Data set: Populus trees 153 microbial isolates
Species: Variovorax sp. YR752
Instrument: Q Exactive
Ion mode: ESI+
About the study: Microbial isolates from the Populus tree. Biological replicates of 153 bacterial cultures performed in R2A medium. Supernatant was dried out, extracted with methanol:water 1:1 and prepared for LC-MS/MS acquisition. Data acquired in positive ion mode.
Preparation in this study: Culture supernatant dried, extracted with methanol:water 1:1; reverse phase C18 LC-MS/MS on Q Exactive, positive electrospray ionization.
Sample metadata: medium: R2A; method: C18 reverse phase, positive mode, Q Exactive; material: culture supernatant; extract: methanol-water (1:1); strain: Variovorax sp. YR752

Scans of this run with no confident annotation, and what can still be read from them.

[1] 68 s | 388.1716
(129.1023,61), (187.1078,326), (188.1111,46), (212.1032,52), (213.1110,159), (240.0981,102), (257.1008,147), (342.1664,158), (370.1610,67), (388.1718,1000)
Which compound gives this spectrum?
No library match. Formula candidates: C16H26N3O8+ (score 0.85, explains 86%). If right, neutral C16H25N3O8, [M+H]+. Assuming C16H26N3O8+: fragment formulas: 370.1610 C16H24N3O7+, 342.1664 C15H24N3O6+, 240.0981 C10H14N3O4+, 212.1032 C9H14N3O3+, 187.1078 C8H15N2O3+, 129.1023 C6H13N2O+. Neutral losses: H2O to 370.1610, CH2O2 to 342.1664.

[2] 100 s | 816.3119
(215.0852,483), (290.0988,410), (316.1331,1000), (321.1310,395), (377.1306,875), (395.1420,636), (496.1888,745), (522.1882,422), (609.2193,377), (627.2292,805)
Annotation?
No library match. No formula scored well.

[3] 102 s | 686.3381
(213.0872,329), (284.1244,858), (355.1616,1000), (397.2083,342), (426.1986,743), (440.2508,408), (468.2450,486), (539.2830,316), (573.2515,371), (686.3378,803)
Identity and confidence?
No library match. No formula scored well.

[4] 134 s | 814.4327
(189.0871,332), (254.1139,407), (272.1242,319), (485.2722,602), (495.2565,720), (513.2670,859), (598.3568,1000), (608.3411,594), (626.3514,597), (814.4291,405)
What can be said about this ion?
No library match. No formula scored well.

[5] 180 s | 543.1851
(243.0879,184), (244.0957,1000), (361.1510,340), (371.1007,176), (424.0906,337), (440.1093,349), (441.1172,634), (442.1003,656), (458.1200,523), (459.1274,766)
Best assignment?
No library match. No formula scored well.

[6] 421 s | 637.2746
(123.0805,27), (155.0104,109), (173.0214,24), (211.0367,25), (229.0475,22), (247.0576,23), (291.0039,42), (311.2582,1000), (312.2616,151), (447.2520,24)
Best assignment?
Tentative composition C27H51KO12P+. This ion alone may not settle the call. Confidence 0.73.
Peak formulas, by exact mass: 311.2582 = C19H35O3+ | 291.0039 = C8H13KO7P+

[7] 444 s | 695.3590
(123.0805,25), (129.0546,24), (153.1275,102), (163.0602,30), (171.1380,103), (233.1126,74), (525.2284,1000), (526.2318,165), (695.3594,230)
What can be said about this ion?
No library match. No formula scored well. By mass alone: 171.1380 C10H19O2+, 153.1275 C10H17O+.

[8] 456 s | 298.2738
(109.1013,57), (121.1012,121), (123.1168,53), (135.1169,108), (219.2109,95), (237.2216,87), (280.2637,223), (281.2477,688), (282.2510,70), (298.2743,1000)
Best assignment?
A weak lead: NAE 16:1, C18H35NO2, [M+H]+. Confidence 0.86.
Peak formulas, by exact mass: 298.2743 = C18H36NO2+ precursor | 281.2477 = C18H33O2+ loss of NH3 | 280.2637 = C18H34NO+ loss of H2O | 237.2216 = C16H29O+ loss of C2H7NO | 219.2109 = C16H27+ loss of C2H9NO2 | 135.1169 = C10H15+ | 123.1168 = C9H15+ | 121.1012 = C9H13+ | 109.1013 = C8H13+

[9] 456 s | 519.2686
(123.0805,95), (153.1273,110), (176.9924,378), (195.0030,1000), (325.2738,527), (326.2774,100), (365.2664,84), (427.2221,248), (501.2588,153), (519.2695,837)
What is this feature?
C23H45NaO9P+; most likely C23H45O9P as [M+Na]+. No structure assigned. Likely class: Glycerophospholipids. Confidence 0.95.
Peak formulas, by exact mass: 519.2695 = C23H45NaO9P+ precursor | 501.2588 = C23H43NaO8P+ loss of H2O | 427.2221 = C20H37NaO6P+ loss of C3H8O3 | 365.2664 = C20H38NaO4+ | 325.2738 = C20H37O3+ | 195.0030 = C3H9NaO6P+ | 176.9924 = C3H7NaO5P+ | 153.1273 = C10H17O+ | 123.0805 = C8H11O+

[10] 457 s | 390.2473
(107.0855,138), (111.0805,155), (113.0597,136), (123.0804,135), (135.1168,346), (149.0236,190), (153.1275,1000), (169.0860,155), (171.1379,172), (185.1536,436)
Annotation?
Tentative composition C19H36NO7+. This scan alone may not settle the call. Confidence 0.55.
Peak formulas, by exact mass: 185.1536 = C11H21O2+ | 171.1379 = C10H19O2+ | 169.0860 = C9H13O3+ | 153.1275 = C10H17O+ | 149.0236 = C8H5O3+ | 135.1168 = C10H15+ | 123.0804 = C8H11O+ | 113.0597 = C6H9O2+ | 111.0805 = C7H11O+ | 107.0855 = C8H11+

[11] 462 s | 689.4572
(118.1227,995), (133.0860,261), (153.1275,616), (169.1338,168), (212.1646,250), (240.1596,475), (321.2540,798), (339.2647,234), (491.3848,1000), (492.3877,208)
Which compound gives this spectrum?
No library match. No formula scored well. By mass alone: 169.1338 C9H17N2O+, 153.1275 C10H17O+, 133.0860 C6H13O3+, 118.1227 C6H16NO+. Often a marker: 133.0860 (polyethylene glycol unit); isomers are possible.

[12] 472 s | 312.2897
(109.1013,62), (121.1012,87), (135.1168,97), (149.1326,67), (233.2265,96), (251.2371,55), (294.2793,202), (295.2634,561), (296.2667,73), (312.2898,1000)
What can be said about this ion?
Probably NAE 17:1, C19H37NO2, as [M+H]+. Confidence 0.84.
Peak formulas, by exact mass: 312.2898 = C19H38NO2+ precursor | 295.2634 = C19H35O2+ loss of NH3 | 294.2793 = C19H36NO+ loss of H2O | 251.2371 = C17H31O+ loss of C2H7NO | 233.2265 = C17H29+ loss of C2H9NO2 | 149.1326 = C11H17+ | 135.1168 = C10H15+ | 121.1012 = C9H13+ | 109.1013 = C8H13+

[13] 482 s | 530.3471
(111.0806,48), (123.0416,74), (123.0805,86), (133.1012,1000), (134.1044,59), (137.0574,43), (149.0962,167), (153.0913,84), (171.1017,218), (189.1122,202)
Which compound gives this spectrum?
C31H48NO6+; most likely C31H44O6 as [M+NH4]+. No structure assigned. Confidence 0.83.
Peak formulas, by exact mass: 189.1122 = C9H17O4+ | 171.1017 = C9H15O3+ | 153.0913 = C9H13O2+ | 149.0962 = C10H13O+ | 133.1012 = C10H13+ | 123.0805 = C8H11O+ | 111.0806 = C7H11O+

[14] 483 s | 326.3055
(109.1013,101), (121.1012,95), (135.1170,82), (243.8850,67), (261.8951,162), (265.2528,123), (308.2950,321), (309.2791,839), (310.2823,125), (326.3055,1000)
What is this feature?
A weak lead: NAE 18:1, C20H39NO2, [M+H]+. Confidence 0.58.
Peak formulas, by exact mass: 326.3055 = C20H40NO2+ precursor | 309.2791 = C20H37O2+ loss of NH3 | 308.2950 = C20H38NO+ loss of H2O | 265.2528 = C18H33O+ loss of C2H7NO | 135.1170 = C10H15+ | 121.1012 = C9H13+ | 109.1013 = C8H13+

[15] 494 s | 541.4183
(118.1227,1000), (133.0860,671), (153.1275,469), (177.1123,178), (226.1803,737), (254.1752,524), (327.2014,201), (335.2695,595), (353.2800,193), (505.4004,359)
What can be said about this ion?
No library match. No formula scored well. By mass alone: 153.1275 C10H17O+, 133.0860 C6H13O3+, 118.1227 C6H16NO+. Often a marker: 133.0860 (polyethylene glycol unit); isomers are possible.

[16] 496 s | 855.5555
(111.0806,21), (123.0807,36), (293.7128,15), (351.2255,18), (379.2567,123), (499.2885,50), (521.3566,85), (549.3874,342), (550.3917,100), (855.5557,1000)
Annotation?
C43H80N2NaO13+; most likely C43H80N2O13 as [M+Na]+. No structure assigned. This ion alone may not settle the call. Confidence 0.81.
Peak formulas, by exact mass: 855.5557 = C43H80N2NaO13+ precursor | 549.3874 = C29H54N2NaO6+ | 521.3566 = C27H50N2NaO6+ | 379.2567 = C19H36N2NaO4+ | 351.2255 = C17H32N2NaO4+ | 123.0807 = C8H11O+ | 111.0806 = C7H11O+

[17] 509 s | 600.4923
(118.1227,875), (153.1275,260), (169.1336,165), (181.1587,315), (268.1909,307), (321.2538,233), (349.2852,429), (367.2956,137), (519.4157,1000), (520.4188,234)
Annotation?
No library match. No formula scored well. By mass alone: 169.1336 C9H17N2O+, 153.1275 C10H17O+, 118.1227 C6H16NO+.

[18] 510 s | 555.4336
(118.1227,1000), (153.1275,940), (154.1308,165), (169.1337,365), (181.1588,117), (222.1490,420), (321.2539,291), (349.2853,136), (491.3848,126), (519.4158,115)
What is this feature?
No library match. No formula scored well. By mass alone: 169.1337 C9H17N2O+, 153.1275 C10H17O+, 118.1227 C6H16NO+.
